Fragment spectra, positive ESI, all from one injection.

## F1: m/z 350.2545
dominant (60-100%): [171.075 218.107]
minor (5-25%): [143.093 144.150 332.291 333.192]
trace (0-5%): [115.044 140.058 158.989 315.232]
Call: Fragments with one fitting formula: 144.150 C7H18N3+, 143.093 C5H11N4O+. It comes off at 7.4 min.

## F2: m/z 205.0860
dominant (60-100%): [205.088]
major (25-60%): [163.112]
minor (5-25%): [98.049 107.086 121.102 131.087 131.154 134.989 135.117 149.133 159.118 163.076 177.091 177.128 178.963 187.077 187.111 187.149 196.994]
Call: Best ion formula, uncertain: C12H13O3+. A better scan would help confirm this. It comes off at 7.5 min.

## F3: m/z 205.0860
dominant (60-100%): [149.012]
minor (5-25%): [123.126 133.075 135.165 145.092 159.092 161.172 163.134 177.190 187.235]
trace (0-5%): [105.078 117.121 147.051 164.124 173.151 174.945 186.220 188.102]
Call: Best ion formula, uncertain: C12H13O3+. A better scan would help confirm this. Much of the strong signal is not assigned to this ion. It comes off at 7.5 min.

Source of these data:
Species: Homo sapiens
MS platform: LTQ Velos ETD
Study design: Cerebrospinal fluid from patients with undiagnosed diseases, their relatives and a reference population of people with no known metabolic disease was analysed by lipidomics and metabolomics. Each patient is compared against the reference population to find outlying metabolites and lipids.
Run details: method: LC-MS/MS lipidomics, positive mode; clinical group: reference population, no known metabolic disease; material: cerebrospinal fluid
Project: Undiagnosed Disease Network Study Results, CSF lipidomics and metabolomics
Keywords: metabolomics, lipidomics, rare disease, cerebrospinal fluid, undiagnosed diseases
